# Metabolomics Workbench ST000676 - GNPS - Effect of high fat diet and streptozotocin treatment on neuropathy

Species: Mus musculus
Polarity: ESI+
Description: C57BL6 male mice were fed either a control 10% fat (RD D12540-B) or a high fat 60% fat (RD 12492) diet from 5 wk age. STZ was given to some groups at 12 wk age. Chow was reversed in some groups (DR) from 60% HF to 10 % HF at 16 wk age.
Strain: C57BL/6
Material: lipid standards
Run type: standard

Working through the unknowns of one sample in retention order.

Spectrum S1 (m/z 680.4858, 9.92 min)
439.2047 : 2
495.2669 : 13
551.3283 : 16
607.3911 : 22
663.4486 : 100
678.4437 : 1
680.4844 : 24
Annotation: [M+NH4]+ of C42H63O4P; probably Tris(2,4-di-tert-butylphenyl)phosphate, CC(C)(C)c1ccc(OP(=O)(Oc2ccc(C(C)(C)C)cc2C(C)(C)C)Oc2ccc(C(C)(C)C)cc2C(C)(C)C)c(C(C)(C)C)c1 or a near isomer. Confidence 0.75.
Candidates for C42H63O4P [M+NH4]+, with the chance of each: Tris(2,4-di-tert-butylphenyl)phosphate, CC(C)(C)c1ccc(OP(=O)(Oc2ccc(C(C)(C)C)cc2C(C)(C)C)Oc2ccc(C(C)(C)C)cc2C(C)(C)C)c(C(C)(C)C)c1 (36%) | none of these (64%)
Peak formulas, by exact mass: 495.2669 C30H40O4P+ | 551.3283 C34H48O4P+ | 607.3911 C38H56O4P+ (loss of C4H11N) | 663.4486 C42H64O4P+ (loss of NH3) | 680.4844 precursor

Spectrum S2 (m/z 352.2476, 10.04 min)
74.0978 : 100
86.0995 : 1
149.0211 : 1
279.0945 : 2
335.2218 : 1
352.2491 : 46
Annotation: The ion is C20H34NO4+. This scan alone may not settle the call.

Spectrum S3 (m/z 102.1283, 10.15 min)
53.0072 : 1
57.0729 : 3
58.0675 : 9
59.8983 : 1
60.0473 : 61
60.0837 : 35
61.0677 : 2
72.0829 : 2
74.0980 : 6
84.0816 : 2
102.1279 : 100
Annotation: Best ion formula, uncertain: C6H16N+.

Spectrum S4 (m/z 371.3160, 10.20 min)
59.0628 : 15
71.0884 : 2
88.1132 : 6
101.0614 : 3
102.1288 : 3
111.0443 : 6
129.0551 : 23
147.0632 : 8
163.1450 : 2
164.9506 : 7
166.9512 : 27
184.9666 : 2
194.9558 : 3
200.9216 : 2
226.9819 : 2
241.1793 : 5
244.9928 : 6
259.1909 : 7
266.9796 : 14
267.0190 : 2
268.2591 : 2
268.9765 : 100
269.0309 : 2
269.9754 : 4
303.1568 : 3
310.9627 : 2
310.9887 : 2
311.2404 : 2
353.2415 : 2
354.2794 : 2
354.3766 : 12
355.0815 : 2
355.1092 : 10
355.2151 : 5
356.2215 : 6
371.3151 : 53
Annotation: Best ion formula, uncertain: C22H43O4+. This scan alone may not settle the call. Some main peaks are unassigned, so the spectrum may be mixed.

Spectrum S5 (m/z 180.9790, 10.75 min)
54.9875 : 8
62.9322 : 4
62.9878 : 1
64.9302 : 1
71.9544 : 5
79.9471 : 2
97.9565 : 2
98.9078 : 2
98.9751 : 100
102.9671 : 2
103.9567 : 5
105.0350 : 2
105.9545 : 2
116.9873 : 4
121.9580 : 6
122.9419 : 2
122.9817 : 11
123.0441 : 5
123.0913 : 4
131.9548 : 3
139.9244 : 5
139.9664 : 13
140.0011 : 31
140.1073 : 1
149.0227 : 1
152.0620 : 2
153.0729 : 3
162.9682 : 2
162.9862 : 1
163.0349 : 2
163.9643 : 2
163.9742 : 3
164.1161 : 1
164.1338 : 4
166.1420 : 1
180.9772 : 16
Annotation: Likely inorganic or metal-containing ion. Confidence 0.80.

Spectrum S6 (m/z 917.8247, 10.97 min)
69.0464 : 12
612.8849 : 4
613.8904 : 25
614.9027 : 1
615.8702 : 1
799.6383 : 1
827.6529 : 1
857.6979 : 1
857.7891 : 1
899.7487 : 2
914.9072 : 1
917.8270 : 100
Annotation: Best ion formula, uncertain: C57H109N2O6+. Another ion of the same compound would help confirm this.

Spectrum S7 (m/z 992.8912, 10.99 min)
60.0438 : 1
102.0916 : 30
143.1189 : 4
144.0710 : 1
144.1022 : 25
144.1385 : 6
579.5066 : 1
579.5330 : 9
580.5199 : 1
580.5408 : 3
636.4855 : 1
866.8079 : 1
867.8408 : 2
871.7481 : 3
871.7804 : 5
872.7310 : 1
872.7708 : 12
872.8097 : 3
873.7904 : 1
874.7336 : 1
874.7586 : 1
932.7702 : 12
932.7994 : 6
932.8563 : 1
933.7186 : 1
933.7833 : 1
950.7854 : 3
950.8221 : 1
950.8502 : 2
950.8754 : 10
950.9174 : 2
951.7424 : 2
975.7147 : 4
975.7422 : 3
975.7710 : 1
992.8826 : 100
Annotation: Losses from the precursor: C2H2O to 950.8754. Fragments with one fitting formula: 143.1189 C7H15N2O+.

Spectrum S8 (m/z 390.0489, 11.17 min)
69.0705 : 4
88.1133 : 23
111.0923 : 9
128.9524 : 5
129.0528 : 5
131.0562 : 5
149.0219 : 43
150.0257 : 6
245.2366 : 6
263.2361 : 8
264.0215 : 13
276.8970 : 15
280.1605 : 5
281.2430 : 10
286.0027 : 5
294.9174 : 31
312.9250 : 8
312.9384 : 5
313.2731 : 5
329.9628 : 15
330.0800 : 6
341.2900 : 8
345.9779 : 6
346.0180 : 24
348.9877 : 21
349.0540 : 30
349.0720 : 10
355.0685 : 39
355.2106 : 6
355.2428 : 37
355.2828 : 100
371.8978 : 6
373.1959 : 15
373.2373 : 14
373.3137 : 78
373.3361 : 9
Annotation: Fragments with one fitting formula: 111.0923 C6H11N2+, 88.1133 C5H14N+.

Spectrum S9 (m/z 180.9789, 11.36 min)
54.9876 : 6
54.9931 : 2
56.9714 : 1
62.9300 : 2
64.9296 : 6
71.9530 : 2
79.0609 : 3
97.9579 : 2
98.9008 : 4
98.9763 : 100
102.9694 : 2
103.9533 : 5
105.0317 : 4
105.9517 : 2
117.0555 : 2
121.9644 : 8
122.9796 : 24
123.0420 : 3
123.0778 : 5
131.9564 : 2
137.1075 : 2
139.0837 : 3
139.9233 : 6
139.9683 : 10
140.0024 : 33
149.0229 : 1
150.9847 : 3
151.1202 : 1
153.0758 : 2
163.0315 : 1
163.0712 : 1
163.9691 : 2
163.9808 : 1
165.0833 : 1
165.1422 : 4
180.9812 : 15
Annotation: Likely inorganic or metal-containing ion. Confidence 0.80.

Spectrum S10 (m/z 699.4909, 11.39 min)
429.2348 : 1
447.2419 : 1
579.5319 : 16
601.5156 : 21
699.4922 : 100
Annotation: Likely formula C37H73O8P ([M+Na]+, ion C37H73NaO8P+). Confidence 0.80.
Peak formulas, by exact mass: 579.5319 C35H72NaO4+ | 601.5156 C37H70NaO4+ (loss of H3PO4) | 699.4922 precursor

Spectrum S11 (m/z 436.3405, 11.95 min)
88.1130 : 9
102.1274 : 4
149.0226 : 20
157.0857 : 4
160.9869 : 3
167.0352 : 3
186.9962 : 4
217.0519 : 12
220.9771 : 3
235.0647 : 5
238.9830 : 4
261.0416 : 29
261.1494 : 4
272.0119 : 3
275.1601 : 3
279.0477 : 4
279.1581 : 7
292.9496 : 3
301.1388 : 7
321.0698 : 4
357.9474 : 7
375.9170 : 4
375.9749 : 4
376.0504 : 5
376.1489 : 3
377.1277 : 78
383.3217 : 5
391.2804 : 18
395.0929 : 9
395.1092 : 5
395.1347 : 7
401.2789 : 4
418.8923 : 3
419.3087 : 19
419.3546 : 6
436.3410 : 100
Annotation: The ion is C26H46NO4+. This scan alone may not settle the call.

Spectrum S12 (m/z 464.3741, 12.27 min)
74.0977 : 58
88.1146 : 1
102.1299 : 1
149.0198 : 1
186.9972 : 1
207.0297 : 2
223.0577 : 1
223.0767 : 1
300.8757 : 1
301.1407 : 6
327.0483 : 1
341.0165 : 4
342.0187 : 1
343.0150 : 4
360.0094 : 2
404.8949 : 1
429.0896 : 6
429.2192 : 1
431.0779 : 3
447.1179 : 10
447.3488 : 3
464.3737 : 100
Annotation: Best ion formula, uncertain: C28H50NO4+. This scan alone may not settle the call. Confidence 0.73.
Peak formulas, by exact mass: 74.0977 C4H12N+ | 447.3488 C28H47O4+ (loss of NH3) | 464.3737 precursor

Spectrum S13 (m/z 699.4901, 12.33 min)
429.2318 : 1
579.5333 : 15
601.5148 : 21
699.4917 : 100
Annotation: Likely formula C37H73O8P ([M+Na]+, ion C37H73NaO8P+). Confidence 0.80.
Peak formulas, by exact mass: 579.5333 C35H72NaO4+ | 601.5148 C37H70NaO4+ (loss of H3PO4) | 699.4917 precursor
